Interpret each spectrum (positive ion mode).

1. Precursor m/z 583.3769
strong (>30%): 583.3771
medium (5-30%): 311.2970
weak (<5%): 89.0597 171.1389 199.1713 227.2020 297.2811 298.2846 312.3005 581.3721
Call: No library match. No formula scored well. By mass alone: 171.1389 C10H19O2+, 89.0597 C4H9O2+. Eluted at 9.2 min.

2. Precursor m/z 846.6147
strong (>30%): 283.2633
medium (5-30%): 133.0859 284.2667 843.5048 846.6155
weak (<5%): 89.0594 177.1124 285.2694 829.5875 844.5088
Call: Likely CCCCCCCCCCCCCCCC(=O)OCCOCCOCCOCCOCCOCCOCCOCCOCCOCCOCCOCCOCCO or a close isomer (C42H84O15, [M+NH4]+). Class: Fatty Acyls. Eluted at 8.8 min.
Ranked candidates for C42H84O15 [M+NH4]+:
  0.73 CCCCCCCCCCCCCCCC(=O)OCCOCCOCCOCCOCCOCCOCCOCCOCCOCCOCCOCCOCCO
  0.27 not listed
Annotated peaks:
  m/z 133.0859 C6H13O3+
  m/z 177.1124 C8H17O4+
  m/z 283.2633 C18H35O2+
  m/z 846.6155 precursor

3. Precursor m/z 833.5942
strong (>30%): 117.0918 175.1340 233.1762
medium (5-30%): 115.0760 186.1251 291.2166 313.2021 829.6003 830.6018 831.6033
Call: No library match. No formula scored well. By mass alone: 117.0918 C6H13O2+, 115.0760 C6H11O2+. Eluted at 10.5 min.

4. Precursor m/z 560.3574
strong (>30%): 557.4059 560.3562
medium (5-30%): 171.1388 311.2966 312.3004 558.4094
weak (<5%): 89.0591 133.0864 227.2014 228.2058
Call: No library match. No formula scored well. By mass alone: 171.1388 C10H19O2+, 89.0591 C4H9O2+. Eluted at 9.2 min.

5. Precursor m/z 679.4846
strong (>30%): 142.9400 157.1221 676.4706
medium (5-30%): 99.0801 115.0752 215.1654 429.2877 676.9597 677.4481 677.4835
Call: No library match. No formula scored well. Eluted at 10.4 min.

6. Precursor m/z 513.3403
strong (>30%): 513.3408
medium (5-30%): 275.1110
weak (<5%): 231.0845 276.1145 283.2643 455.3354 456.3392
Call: Likely CCCCCCCCCCCCCCCC(=O)OCCOCCOCCOCCOCC(=O)O or a close isomer (C26H50O8, [M+Na]+). Class: Carboxylic acids and derivatives. Eluted at 8.9 min.
Ranked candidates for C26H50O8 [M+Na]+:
  0.78 CCCCCCCCCCCCCCCC(=O)OCCOCCOCCOCCOCC(=O)O
  0.22 not listed

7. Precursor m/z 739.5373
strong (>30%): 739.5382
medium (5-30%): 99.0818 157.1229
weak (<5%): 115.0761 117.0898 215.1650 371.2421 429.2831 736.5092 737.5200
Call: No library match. No formula scored well. By mass alone: 157.1229 C9H17O2+, 115.0761 C6H11O2+. Eluted at 10.7 min.

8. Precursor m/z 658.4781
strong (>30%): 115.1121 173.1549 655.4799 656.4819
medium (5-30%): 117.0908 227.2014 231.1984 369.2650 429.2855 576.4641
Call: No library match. No formula scored well. By mass alone: 173.1549 C10H21O2+. Eluted at 10.7 min.

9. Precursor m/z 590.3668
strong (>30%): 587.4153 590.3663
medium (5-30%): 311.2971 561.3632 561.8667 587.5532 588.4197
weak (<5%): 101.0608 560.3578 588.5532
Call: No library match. No formula scored well. Mass differences fit CH2O to 560.3578. By mass alone: 101.0608 C5H9O2+. Eluted at 9.2 min.

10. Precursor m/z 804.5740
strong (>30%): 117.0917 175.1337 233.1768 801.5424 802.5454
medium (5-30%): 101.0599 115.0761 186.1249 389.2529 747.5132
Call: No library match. No formula scored well. By mass alone: 117.0917 C6H13O2+, 115.0761 C6H11O2+. Eluted at 10.3 min.

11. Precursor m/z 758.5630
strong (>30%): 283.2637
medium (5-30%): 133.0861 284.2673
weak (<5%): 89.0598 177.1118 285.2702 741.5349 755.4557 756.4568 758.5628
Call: Likely CCCCCCCCCCCCCCCC(=O)OCCOCCOCCOCCOCCOCCOCCOCCOCCOCCOCCO or a close isomer (C38H76O13, [M+NH4]+). Class: Fatty Acyls. Eluted at 8.8 min.
Ranked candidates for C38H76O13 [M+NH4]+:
  0.72 CCCCCCCCCCCCCCCC(=O)OCCOCCOCCOCCOCCOCCOCCOCCOCCOCCOCCO
  0.28 not listed
Annotated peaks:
  m/z 133.0861 C6H13O3+
  m/z 283.2637 C18H35O2+
  m/z 758.5628 precursor

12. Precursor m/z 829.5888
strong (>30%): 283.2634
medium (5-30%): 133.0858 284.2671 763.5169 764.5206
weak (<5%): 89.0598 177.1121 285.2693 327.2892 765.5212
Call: Tentatively CCCCCCCCCCCCCCCC(=O)OCCOCCOCCOCCOCCOCCOCCOCCOCCOCCOCCOCCOCCO or a related isomer (C42H84O15, [M+H]+). Eluted at 8.8 min.
Ranked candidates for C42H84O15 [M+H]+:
  0.62 CCCCCCCCCCCCCCCC(=O)OCCOCCOCCOCCOCCOCCOCCOCCOCCOCCOCCOCCOCCO
  0.38 not listed
Annotated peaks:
  m/z 133.0858 C6H13O3+
  m/z 283.2634 C18H35O2+
  m/z 763.5169 C40H75O13+

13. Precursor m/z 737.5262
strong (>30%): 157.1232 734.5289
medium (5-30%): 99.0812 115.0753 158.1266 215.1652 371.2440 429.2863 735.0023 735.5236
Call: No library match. No formula scored well. By mass alone: 157.1232 C9H17O2+, 99.0812 C6H11O+. Eluted at 10.7 min.

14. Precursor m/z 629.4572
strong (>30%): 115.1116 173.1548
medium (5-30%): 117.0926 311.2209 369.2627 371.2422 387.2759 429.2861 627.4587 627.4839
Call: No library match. No formula scored well. By mass alone: 173.1548 C10H21O2+. Eluted at 10.5 min.

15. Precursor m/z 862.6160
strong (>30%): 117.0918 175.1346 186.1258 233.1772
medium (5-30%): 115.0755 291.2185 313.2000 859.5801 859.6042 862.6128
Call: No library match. No formula scored well. By mass alone: 117.0918 C6H13O2+. Eluted at 10.7 min.

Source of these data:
Organism or sample type: Homo sapiens
Instrument: maXis
Preparation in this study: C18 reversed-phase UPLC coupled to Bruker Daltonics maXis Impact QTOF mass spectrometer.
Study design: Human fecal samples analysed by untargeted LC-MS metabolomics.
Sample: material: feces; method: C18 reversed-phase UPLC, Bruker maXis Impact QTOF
Study: ONR - Human- QTOF
